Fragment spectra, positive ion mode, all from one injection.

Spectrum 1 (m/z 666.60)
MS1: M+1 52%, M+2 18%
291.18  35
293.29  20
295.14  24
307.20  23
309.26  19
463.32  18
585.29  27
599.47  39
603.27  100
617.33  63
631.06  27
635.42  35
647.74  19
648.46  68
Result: Ion formula probably C41H80NO5+. This spectrum alone may not be enough to confirm it. RT = 6193 s Energy setting: 35.

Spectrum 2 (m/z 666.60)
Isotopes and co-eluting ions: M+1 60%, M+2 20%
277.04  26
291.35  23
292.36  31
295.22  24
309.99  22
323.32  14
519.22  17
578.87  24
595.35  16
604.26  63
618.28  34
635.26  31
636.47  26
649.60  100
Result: Ion formula probably C41H80NO5+. This spectrum alone may not be enough to confirm it. RT = 6211 s Energy setting: 35.

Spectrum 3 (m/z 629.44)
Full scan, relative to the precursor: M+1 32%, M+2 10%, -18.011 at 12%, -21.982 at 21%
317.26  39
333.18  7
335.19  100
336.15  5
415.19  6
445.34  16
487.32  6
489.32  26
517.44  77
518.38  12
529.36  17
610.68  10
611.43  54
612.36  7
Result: Ion formula probably C36H62NaO7+. This spectrum alone may not be enough to confirm it. RT = 6229 s Energy setting: 35.

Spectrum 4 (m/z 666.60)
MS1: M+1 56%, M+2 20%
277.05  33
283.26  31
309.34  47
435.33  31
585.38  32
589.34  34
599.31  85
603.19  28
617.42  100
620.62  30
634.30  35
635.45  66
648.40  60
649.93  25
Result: Ion formula probably C41H80NO5+. This spectrum alone may not be enough to confirm it. RT = 6279 s Energy setting: 35.

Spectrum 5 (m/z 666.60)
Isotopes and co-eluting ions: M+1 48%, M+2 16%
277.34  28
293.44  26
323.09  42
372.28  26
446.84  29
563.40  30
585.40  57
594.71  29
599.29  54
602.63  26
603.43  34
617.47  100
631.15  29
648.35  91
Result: Ion formula probably C41H80NO5+. This spectrum alone may not be enough to confirm it. RT = 6280 s Energy setting: 35.

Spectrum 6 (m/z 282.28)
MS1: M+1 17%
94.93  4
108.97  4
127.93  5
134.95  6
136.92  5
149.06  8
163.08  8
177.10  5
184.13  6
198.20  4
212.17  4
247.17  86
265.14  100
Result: Ion formula probably C18H36NO+. This spectrum alone may not be enough to confirm it. RT = 6296 s Energy setting: 35.

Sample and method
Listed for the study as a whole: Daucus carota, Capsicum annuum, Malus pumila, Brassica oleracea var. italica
Acquired on: LTQ-FT (Thermo Fisher Scientific)
Sample metadata: isolate: KDRI2022_SE62_KP006; tissue: fruit; organism: Solanum melongena
Data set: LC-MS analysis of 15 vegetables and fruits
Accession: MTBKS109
